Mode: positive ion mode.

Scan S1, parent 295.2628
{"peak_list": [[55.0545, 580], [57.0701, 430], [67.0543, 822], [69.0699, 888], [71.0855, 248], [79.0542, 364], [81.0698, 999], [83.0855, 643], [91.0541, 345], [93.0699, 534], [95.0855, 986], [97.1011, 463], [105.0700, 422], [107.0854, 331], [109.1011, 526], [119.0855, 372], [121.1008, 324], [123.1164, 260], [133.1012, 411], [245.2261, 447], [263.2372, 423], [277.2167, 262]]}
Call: Fragments: 95.0855 C7H11+, 81.0698 C6H9+, 69.0699 C5H9+. Tentatively the lipid FA 18:1;O methyl ester (C19H36O3, [M+H-H2O]+). Retention 0.1 min.

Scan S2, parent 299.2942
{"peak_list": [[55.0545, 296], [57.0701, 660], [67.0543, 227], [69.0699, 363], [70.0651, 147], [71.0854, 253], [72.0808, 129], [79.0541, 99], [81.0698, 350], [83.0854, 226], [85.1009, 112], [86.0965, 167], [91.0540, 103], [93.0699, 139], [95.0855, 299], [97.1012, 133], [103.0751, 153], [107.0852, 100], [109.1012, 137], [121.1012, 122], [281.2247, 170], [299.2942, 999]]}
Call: Fragments with one fitting formula: 81.0698 C6H9+, 69.0699 C5H9+, 57.0701 C4H9+. Retention 0.1 min.

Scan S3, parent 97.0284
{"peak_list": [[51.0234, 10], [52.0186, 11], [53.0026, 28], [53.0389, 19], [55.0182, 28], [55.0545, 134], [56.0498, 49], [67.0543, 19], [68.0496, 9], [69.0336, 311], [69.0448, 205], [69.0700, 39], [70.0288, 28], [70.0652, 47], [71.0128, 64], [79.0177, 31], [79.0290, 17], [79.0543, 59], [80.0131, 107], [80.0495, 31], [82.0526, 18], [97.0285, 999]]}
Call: Mass differences fit CO to 69.0336. Fragments with one fitting formula: 79.0177 C5H3O+, 71.0128 C3H3O2+, 69.0336 C4H5O+. Retention 0.1 min.

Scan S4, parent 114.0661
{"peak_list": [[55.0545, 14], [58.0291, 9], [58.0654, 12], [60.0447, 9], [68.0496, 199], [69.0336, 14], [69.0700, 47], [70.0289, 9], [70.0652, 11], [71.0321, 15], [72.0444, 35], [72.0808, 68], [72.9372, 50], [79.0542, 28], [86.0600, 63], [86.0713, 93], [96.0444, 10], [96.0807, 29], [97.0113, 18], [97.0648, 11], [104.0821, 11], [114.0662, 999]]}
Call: Fragments: 86.0713 C3H8N3+, 72.0444 C3H6NO+, 58.0654 C3H8N+, 58.0291 C2H4NO+. Ion formula C4H8N3O+; adduct and structure open. Retention 0.1 min.

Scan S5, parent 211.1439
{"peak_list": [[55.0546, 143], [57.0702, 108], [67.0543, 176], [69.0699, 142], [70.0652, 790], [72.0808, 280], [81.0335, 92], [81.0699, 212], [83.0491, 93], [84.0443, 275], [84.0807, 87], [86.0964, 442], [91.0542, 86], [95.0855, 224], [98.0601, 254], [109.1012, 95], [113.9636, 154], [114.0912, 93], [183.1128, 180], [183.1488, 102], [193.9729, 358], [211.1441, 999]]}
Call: Fragments: 86.0964 C5H12N+, 70.0652 C4H8N+. [M+H]+ of C11H18N2O2; probably Cyclo(proline-leucine), CC(C)CC1NC(=O)C2CCCN2C1=O or a near isomer. Class: Carboxylic acids and derivatives. Retention 0.1 min.
Ranked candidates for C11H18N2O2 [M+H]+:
  Cyclo(proline-leucine), CC(C)CC1NC(=O)C2CCCN2C1=O (0.35)
  none of these (0.65)

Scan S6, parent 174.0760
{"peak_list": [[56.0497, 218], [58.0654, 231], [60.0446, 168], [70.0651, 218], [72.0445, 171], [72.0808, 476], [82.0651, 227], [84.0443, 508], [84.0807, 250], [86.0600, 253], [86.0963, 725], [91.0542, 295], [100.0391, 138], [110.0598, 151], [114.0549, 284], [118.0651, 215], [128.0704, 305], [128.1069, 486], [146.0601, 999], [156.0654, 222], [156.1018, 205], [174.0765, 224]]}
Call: Ion formula C7H12NO4+; adduct and structure open. Retention 0.1 min.

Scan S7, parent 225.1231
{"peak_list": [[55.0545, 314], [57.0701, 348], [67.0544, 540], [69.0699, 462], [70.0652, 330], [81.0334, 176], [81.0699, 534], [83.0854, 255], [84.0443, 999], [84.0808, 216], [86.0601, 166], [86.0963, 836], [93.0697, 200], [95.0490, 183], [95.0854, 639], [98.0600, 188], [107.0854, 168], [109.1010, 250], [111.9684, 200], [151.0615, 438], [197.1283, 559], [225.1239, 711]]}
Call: Tentative composition C11H17N2O3+. Retention 0.1 min.
Ranked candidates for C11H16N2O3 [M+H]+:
  Butalbital, C=CCC1(CC(C)C)C(=O)NC(=O)NC1=O (0.28)
  Talbutal, C=CCC1(C(C)CC)C(=O)NC(=O)NC1=O (0.12)
  Vinbarbital, CCC=C(C)C1(CC)C(=O)NC(=O)NC1=O (0.06)
  Enallylpropymal, C=CCC1(C(C)C)C(=O)NC(=O)N(C)C1=O (0.05)
  5-heptan-2-ylidene-1,3-diazinane-2,4,6-trione, CCCCCC(C)=C1C(=O)NC(=O)NC1=O (0.04)
  none of these (0.45)

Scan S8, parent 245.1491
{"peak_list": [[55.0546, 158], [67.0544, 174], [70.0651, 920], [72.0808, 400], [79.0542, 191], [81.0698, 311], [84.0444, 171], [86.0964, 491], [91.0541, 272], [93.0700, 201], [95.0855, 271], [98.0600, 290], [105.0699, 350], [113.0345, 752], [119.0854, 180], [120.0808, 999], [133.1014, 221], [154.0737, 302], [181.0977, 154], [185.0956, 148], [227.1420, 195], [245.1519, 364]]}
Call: Ion formula C11H21N2O4+; adduct and structure open. A better scan would help confirm this. Retention 0.2 min.

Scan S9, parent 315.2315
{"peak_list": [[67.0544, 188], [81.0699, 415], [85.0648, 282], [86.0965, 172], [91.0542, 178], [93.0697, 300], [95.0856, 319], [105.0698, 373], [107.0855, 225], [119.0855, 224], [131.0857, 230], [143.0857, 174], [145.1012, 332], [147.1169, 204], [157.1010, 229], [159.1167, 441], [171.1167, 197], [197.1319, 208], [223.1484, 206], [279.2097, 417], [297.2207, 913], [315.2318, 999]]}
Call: Mass differences fit H2O to 297.2207, 2 H2O to 279.2097. Fragments with one fitting formula: 159.1167 C12H15+, 105.0698 C8H9+, 81.0699 C6H9+. Retention 0.2 min.

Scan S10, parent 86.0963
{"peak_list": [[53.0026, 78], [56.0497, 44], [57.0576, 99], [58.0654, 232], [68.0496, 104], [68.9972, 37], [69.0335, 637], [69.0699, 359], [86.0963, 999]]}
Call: Fragment formulas: 69.0699 C5H9+, 58.0654 C3H8N+, 56.0497 C3H6N+. C5H12N+; most likely C5H11N as [M+H]+. No structure assigned. Retention 0.2 min.

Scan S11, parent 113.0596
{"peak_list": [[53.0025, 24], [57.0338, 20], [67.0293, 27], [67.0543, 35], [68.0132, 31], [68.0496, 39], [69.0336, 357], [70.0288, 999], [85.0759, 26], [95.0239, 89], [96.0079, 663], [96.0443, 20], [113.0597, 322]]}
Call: C6H9O2+; most likely C6H8O2 as [M+H]+. No structure assigned. Retention 0.2 min.

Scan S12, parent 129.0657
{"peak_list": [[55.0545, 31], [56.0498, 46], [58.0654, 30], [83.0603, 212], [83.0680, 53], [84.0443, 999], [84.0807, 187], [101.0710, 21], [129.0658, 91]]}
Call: Main product ions: 84.0443 C4H6NO+, 83.0603 C4H7N2+. [M+H-H2O]+ of C5H10N2O3; probably Glutamine, NC(=O)CCC(N)C(=O)O or a near isomer. Class: Carboxylic acids and derivatives. Retention 0.2 min.
Ranked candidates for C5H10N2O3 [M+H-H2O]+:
  Glutamine, NC(=O)CCC(N)C(=O)O (0.48)
  none of these (0.52)

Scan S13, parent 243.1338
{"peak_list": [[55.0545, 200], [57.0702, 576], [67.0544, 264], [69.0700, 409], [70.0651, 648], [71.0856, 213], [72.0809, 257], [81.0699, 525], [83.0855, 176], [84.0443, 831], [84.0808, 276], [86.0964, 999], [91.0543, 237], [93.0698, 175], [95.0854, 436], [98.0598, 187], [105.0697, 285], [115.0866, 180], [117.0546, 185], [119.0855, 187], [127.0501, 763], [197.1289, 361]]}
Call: Fragments: 86.0964 C5H12N+, 84.0443 C4H6NO+. C11H19N2O4+; most likely C11H18N2O4 as [M+H]+. No structure assigned. Retention 0.2 min.
Ranked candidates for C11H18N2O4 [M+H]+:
  CC(C)CC1NC(=O)C(CCC(=O)O)NC1=O (0.06)
  Pyroglutamylleucine, CC(C)CC(NC(=O)C1CCC(=O)N1)C(=O)O (0.04)
  3-(5-butan-2-yl-3,6-dioxopiperazin-2-yl)propanoic acid, CCC(C)C1NC(=O)C(CCC(=O)O)NC1=O (0.03)
  none of these (0.87)

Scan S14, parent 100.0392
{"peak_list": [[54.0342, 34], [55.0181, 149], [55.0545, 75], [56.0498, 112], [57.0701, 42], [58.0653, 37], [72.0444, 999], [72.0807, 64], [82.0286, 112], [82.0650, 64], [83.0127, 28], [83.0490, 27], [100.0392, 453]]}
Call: Tentatively Succinimide, O=C1CCC(=O)N1 (C4H5NO2, [M+H]+). Retention 0.2 min.
Ranked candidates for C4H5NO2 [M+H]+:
  Succinimide, O=C1CCC(=O)N1 (0.56)
  5-iminooxolan-2-one, N=C1CCC(=O)O1 (0.12)
  none of these (0.32)

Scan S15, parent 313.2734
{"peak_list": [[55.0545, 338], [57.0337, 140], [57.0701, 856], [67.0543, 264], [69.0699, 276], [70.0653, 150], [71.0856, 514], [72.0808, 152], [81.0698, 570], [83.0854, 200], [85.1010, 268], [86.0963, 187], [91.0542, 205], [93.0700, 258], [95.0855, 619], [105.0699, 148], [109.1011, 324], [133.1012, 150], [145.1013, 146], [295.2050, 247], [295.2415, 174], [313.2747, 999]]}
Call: Fragments with one fitting formula: 95.0855 C7H11+, 81.0698 C6H9+, 57.0701 C4H9+. Retention 0.2 min.

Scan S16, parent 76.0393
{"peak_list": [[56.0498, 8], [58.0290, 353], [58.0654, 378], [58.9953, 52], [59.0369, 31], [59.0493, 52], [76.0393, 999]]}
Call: C2H6NO2+; most likely C2H5NO2 as [M+H]+. No structure assigned. Retention 0.2 min.

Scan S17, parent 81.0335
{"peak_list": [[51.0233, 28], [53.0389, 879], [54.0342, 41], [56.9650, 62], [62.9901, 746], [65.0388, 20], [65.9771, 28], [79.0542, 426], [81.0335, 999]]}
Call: Tentative composition C5H5O+. May be an in-source fragment. Retention 0.2 min.

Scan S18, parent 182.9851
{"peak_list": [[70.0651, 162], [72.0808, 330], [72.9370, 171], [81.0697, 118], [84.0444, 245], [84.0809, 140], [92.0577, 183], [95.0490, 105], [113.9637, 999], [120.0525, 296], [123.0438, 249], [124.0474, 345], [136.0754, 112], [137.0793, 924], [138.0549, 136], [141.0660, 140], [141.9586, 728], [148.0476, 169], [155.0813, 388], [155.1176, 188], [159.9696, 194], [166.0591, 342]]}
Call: Likely inorganic or metal-containing ion. A better scan would help confirm this. Retention 0.2 min.

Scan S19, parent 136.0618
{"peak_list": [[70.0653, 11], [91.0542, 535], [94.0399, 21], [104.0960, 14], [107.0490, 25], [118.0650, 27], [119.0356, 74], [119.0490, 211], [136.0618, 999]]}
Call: Ion formula C5H6N5+; adduct and structure open. Retention 0.2 min.

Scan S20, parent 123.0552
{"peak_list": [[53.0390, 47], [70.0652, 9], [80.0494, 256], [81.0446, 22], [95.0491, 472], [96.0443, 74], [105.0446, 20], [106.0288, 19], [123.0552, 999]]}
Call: Peaks explained: 96.0443 C5H6NO+, 80.0494 C5H6N+. Best structure, with high confidence: Nicotinamide, NC(=O)c1cccnc1 (C6H6N2O, [M+H]+). Retention 0.2 min.

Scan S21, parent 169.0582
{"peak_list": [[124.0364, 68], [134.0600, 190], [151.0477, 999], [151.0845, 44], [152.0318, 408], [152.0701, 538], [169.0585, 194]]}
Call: Assigned ions: 152.0318 C5H7NNaO3+, 151.0477 C5H8N2NaO2+, 124.0364 C4H7NNaO2+. Tentatively Glutamine, NC(=O)CCC(N)C(=O)O (C5H10N2O3, [M+Na]+). Class: Carboxylic acids and derivatives. Retention 0.3 min.
Ranked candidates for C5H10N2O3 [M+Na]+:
  Glutamine, NC(=O)CCC(N)C(=O)O (0.68)
  none of these (0.32)

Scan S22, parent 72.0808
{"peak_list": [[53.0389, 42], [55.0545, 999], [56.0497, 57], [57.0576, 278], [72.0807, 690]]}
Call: Assigned ions: 56.0497 C3H6N+, 55.0545 C4H7+. Ion formula C4H10N+; adduct and structure open. May be an in-source fragment. Retention 0.3 min.

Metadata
Organism: Mus musculus
Instrument: Q Exactive
Sample: treatment: uninfected control; method: C8 reverse phase, positive mode, Q Exactive ddMS2; health: healthy; time: 12 days post infection; distance from anus: 35 cm; material: small intestine tissue; setting: jejunum
Title: Mice GIMap Small-Intestine Positive
